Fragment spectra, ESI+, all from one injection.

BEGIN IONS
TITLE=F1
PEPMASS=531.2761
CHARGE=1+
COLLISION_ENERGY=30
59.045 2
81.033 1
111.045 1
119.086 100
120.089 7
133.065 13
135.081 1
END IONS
Formula candidates: C33H39O6+ (score 0.78, explains 76%). Top candidate: [M+H]+ of C33H38O6. Assuming C33H39O6+: fragments: 133.065 C9H9O+, 119.086 C9H11+. Observed at 7.4 min.

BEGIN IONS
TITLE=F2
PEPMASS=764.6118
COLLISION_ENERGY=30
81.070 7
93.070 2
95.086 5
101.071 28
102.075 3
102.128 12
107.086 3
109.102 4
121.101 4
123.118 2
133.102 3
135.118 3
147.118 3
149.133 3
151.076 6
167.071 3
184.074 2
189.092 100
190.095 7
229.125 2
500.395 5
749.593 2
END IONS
Small ions: 151.076 C9H11O2+, 102.128 C6H16N+, 101.071 C4H9N2O+, 95.086 C7H11+, 81.070 C6H9+. Observed at 7.5 min.

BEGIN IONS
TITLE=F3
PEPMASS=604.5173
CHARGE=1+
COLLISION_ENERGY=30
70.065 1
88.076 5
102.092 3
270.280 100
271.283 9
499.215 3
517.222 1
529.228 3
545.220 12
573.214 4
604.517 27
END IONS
Small ions: 88.076 C4H10NO+. Formula candidates: C34H70NO7+ (score 0.63, explains 53%). Observed at 7.4 min.

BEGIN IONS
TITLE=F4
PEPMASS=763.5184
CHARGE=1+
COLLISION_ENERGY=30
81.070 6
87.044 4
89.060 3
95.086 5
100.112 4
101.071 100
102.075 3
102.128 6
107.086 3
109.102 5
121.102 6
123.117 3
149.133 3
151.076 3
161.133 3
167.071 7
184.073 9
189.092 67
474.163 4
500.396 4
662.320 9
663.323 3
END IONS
Small ions: 167.071 C9H11O3+, 121.102 C9H13+, 102.128 C6H16N+, 101.071 C4H9N2O+, 95.086 C7H11+, 81.070 C6H9+. Observed at 7.4 min.

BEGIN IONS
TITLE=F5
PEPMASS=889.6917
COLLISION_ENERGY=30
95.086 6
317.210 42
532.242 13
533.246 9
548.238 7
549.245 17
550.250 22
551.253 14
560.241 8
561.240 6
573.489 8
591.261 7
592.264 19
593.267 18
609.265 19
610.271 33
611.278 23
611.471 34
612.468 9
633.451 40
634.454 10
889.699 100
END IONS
Small ions: 95.086 C7H11+. Observed at 7.4 min.

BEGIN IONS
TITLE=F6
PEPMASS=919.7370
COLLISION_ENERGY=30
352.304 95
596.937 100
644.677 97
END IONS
Best ion formula, uncertain: C57H100NaO7+. A better scan would help confirm this. Much of the strong signal is not assigned to this ion. Observed at 7.5 min.

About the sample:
Species: Acinetobacter johnsonii
Acquired on: Thermo Orbitrap Exploris 120
Sample metadata: treatment: psychrophilic isolate inoculated, 6.5 C for 10 days; strain: isolate F22; method: positive ion mode; group: psychrophile; material: sterilized milk culture; chromatography: Reversed phase; ACQUITY UPLC HSS T3 (150 x 2.1mm,1.8um)
Dataset: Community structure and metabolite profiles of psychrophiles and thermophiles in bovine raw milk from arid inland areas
